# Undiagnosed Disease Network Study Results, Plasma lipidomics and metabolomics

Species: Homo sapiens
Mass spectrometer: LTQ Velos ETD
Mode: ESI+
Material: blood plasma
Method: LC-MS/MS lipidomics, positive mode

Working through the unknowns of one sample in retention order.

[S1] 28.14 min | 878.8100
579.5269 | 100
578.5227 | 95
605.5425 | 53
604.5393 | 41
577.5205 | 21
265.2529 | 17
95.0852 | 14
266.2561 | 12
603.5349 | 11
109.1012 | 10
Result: Tentative composition C55H106NO6+. What was isolated is the M+2 isotope of that ion.

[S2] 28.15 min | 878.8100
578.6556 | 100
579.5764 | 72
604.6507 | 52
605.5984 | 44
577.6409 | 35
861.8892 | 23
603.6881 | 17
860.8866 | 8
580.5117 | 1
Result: Tentative composition C55H106NO6+. What was isolated is the M+2 isotope of that ion.

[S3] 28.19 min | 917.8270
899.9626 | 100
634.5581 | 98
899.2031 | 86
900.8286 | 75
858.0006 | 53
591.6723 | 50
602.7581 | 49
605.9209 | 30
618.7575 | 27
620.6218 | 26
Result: Tentative composition C57H109N2O6+. This scan alone may not settle the call.

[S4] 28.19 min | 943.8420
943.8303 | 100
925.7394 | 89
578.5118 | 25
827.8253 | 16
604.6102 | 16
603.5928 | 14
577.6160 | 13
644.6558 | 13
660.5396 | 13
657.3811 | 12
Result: Tentative composition C59H111N2O6+. This ion alone may not settle the call.

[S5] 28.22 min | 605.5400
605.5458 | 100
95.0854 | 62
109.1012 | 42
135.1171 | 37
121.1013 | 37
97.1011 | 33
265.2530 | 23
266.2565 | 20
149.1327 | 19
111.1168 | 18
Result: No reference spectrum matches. Tentative formulas, best first: C41H69N2O+ (score 0.14, explains 69%). Small ions: 149.1327 C11H17+, 135.1171 C10H15+, 121.1013 C9H13+, 111.1168 C8H15+, 109.1012 C8H13+, 97.1011 C7H13+, 95.0854 C7H11+.

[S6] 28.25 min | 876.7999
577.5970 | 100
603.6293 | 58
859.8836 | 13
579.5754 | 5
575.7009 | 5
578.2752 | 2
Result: Tentative composition C55H106NO6+.

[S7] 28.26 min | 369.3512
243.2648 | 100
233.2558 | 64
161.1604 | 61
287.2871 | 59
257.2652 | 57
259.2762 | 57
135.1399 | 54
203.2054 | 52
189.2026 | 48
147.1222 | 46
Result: The ion is C27H45+. This scan alone may not settle the call. Some main peaks are unassigned, so the spectrum may be mixed.

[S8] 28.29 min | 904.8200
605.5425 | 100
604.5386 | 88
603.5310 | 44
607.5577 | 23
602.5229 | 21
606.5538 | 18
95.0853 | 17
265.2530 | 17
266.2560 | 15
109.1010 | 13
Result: Tentative composition C57H108NO6+. What was isolated is the M+2 isotope of that ion.

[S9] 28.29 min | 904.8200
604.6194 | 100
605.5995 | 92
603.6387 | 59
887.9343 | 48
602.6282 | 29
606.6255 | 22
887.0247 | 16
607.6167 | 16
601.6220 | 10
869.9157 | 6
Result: Tentative composition C57H108NO6+. What was isolated is the M+2 isotope of that ion.

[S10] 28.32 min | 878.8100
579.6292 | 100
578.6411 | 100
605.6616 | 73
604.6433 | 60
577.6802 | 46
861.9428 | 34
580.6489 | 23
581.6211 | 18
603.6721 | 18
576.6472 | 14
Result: Tentative composition C55H106NO6+. What was isolated is the M+2 isotope of that ion.

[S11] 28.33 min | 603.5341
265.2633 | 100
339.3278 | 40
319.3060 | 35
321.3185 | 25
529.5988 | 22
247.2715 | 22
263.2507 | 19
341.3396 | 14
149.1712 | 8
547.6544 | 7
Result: Tentative composition C39H71O4+.

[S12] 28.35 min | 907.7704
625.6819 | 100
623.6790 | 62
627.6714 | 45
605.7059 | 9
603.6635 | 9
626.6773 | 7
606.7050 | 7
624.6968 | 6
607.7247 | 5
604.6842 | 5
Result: The ion is C57H104NaO6+. This scan alone may not settle the call.

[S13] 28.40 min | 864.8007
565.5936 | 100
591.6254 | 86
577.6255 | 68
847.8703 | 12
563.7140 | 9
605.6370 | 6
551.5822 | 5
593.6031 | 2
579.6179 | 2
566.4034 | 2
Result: The ion is C54H106NO6+. This scan alone may not settle the call.

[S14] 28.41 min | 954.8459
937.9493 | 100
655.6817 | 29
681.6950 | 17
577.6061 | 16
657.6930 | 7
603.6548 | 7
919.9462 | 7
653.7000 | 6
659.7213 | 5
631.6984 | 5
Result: Tentative composition C61H112NO6+. Some main peaks are unassigned, so the spectrum may be mixed.

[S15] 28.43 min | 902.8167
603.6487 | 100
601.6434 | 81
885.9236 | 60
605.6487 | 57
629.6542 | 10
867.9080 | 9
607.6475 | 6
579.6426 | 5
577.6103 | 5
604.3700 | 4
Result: Tentative composition C57H108NO6+. This scan alone may not settle the call.

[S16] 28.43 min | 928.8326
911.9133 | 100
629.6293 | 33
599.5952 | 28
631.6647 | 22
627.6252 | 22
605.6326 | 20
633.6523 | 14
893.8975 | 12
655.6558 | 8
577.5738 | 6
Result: Tentative composition C59H110NO6+.

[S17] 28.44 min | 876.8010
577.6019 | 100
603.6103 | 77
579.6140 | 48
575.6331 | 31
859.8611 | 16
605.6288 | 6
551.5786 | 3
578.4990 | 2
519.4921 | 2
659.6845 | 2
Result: Tentative composition C55H106NO6+. This scan alone may not settle the call.

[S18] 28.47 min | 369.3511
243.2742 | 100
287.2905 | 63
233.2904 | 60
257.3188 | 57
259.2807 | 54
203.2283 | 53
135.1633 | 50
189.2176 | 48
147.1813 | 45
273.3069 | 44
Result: The ion is C27H45+. This scan alone may not settle the call. Some main peaks are unassigned, so the spectrum may be mixed.

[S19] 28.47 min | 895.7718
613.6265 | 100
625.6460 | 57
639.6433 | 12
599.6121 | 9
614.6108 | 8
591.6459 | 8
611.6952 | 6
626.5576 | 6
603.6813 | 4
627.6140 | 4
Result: Ion C56H104NaO6+, likely [M+Na]+ of C56H104O6; structure open. This scan alone may not settle the call.
Annotated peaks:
603.6813 C43H87+
591.6459 C41H83O+

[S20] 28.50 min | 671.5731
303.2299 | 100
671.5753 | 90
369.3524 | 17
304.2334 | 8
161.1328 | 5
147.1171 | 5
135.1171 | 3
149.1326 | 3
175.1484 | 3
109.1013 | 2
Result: A weak lead: CE 18:2, C45H76O2, [M+Na]+.
Annotated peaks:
671.5753 C45H76NaO2+ (precursor)
369.3524 C27H45+
303.2299 C18H32NaO2+
161.1328 C12H17+
147.1171 C11H15+

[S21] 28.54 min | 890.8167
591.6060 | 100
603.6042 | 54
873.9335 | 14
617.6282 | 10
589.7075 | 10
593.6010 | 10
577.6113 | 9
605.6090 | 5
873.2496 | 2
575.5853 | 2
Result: Tentative composition C56H108NO6+.
Annotated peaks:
591.6060 C40H79O2+

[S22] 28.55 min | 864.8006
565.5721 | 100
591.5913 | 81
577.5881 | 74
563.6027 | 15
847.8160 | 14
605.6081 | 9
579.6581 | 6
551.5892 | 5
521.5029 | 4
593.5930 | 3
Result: The ion is C54H106NO6+. This scan alone may not settle the call.

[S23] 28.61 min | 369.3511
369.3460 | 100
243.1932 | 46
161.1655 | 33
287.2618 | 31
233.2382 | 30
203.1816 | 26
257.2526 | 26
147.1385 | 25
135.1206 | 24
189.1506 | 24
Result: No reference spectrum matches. No formula scored well. Small ions: 161.1655 C8H21N2O+, 147.1385 C8H19O2+.

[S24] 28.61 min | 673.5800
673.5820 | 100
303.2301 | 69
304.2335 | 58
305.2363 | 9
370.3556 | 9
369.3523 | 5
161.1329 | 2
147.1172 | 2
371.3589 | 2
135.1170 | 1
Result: A weak lead: CE 18:2, C45H76O2, [M+Na]+. What was isolated is the M+2 isotope of that ion.

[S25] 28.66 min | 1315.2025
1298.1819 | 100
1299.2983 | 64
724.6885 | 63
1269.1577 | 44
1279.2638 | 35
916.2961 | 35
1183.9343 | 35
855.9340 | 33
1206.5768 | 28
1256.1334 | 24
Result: The ion is C90H156NO4+. This ion alone may not settle the call.

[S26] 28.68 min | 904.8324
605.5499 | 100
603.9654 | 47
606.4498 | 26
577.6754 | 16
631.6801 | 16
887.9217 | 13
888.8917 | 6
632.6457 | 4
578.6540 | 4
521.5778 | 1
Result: Ion C57H110NO6+, likely [M+NH4]+ of C57H106O6; structure open.

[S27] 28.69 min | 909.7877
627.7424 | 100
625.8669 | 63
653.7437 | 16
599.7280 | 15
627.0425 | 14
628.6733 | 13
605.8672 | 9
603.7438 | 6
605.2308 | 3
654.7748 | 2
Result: The ion is C57H106NaO6+. This scan alone may not settle the call.

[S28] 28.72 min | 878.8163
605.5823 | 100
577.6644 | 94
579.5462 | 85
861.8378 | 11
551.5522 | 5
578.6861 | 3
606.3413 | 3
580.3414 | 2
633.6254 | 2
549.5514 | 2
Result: Tentative composition C55H108NO6+. This scan alone may not settle the call.

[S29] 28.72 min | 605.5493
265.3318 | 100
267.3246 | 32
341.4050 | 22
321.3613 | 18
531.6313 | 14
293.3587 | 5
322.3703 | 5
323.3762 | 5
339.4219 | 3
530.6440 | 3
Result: The ion is C39H73O4+. This scan alone may not settle the call.

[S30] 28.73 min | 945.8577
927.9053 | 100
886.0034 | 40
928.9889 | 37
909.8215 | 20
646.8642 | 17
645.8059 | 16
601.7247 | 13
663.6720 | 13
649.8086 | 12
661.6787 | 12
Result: Tentative composition C59H113N2O6+. This ion alone may not settle the call.

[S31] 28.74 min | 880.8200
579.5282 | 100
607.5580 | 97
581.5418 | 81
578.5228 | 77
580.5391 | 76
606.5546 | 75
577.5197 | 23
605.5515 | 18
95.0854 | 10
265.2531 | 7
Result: The ion is C55H108NO6+. What was isolated is the M+2 isotope of that ion.

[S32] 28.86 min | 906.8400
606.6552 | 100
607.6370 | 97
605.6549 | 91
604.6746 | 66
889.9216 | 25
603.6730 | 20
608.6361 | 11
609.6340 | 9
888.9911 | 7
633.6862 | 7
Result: Tentative composition C57H110NO6+. What was isolated is the M+2 isotope of that ion.

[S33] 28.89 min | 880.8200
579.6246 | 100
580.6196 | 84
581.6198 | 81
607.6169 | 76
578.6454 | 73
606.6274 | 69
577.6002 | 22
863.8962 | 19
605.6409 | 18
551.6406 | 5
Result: Tentative composition C55H108NO6+. What was isolated is the M+2 isotope of that ion.

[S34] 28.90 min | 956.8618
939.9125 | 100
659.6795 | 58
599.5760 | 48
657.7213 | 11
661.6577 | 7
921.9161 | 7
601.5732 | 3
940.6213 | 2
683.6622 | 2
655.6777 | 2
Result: Tentative composition C61H114NO6+.
